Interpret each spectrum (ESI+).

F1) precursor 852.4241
strong (>30%): 211.1328 [C12H19O3+] 283.1538 [C15H23O5+] 285.1693 [C15H25O5+] 493.2798 [C27H41O8+]
medium (5-30%): 81.0346 163.1127 [C11H15O+] 193.1224 [C12H17O2+] 209.1184 [C12H17O3+] 267.1601 [C15H23O4+] 475.2695 [C27H39O7+]
weak (<5%): 83.0863 [C6H11+] 145.1020 175.1122 [C12H15O+] 383.2240
Likely formula C39H62O19 ([M+NH4]+, ion C39H66NO19+). It comes off at 5.9 min.

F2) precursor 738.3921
strong (>30%): 211.1328 [C12H19O3+] 285.1697 [C15H25O5+] 299.1482 [C15H23O6+] 509.2737
medium (5-30%): 81.0341 [C5H5O+] 193.1226 [C12H17O2+] 225.1128 [C12H17O4+] 267.1587 [C15H23O4+] 283.1543 [C15H23O5+] 292.1801 355.3990 459.8774 491.2689 [C20H43O13+] 596.3469
Best ion formula, uncertain: C34H60NO16+. It comes off at 5.9 min.

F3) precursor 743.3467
strong (>30%): 743.3455 [C34H56NaO16+ precursor]
medium (5-30%): 337.9848 338.0194 469.2055 [C21H34NaO10+] 515.2117 711.3203 [C33H52NaO15+]
weak (<5%): 62.9334 431.1007 [C12H24NaO15+]
Best ion formula, uncertain: C34H56NaO16+. It comes off at 5.9 min.

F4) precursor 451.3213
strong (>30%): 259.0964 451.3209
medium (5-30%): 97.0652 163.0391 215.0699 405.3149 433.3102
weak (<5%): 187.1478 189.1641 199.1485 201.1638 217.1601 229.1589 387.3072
The ion is C30H43O3+. It comes off at 5.7 min.

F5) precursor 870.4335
strong (>30%): 193.1222 [C12H17O2+] 211.1327 [C12H19O3+] 285.1693 [C15H25O5+] 301.1643 [C15H25O6+] 511.2904 [C27H43O9+]
medium (5-30%): 81.0339 [C5H5O+] 83.0860 [C6H11+] 175.1117 [C12H15O+] 199.1324 [C11H19O3+] 227.1276 [C12H19O4+] 267.1587 [C15H23O4+] 283.1537 [C15H23O5+] 439.2667 493.2781
Best ion formula, uncertain: C39H68NO20+. It comes off at 5.7 min.

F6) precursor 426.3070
strong (>30%): 59.0498 [C3H7O+] 131.0704 [C6H11O3+]
medium (5-30%): 103.0757 [C5H11O2+] 117.0913 [C6H13O2+] 337.9892 338.0258 381.2481 [C18H37O8+]
weak (<5%): 145.1029 175.1319 212.9341 245.2520 279.1682 369.4192 406.4828
Best ion formula, uncertain: C20H44NO8+. It comes off at 5.8 min.

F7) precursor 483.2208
strong (>30%): 483.2199 [C22H36NaO10+ precursor]
medium (5-30%): 215.0701 [C13H11O3+] 241.0859 [C15H13O3+] 259.0968 [C15H15O4+] 273.1115 337.9912
weak (<5%): 82.8780 97.0655 [C6H9O+] 163.0389 [C9H7O3+] 173.0216 [C8H6NaO3+] 177.0372 [C4H10NaO6+] 291.1207 [C14H20NaO5+] 338.0287 398.3818
Likely formula C22H36O10 ([M+Na]+, ion C22H36NaO10+). This scan alone may not settle the call. It comes off at 5.7 min.

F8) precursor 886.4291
strong (>30%): 301.1644 [C15H25O6+] 527.2847 [C27H43O10+]
medium (5-30%): 97.1018 [C7H13+] 125.0961 [C8H13O+] 189.1118 [C9H17O4+] 193.1223 [C12H17O2+] 199.1331 [C11H19O3+] 209.1172 [C12H17O3+] 227.1277 [C12H19O4+] 267.1601 [C15H23O4+] 283.1539 [C15H23O5+] 455.2637 [C24H39O8+] 493.2762 510.2841
Best ion formula, uncertain: C39H68NO21+. It comes off at 5.9 min.

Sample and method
Species: Plumeria rubra
Mass spectrometer: Orbitrap Fusion
Sample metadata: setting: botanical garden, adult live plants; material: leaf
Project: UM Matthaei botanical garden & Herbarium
Keywords: Plant peptides
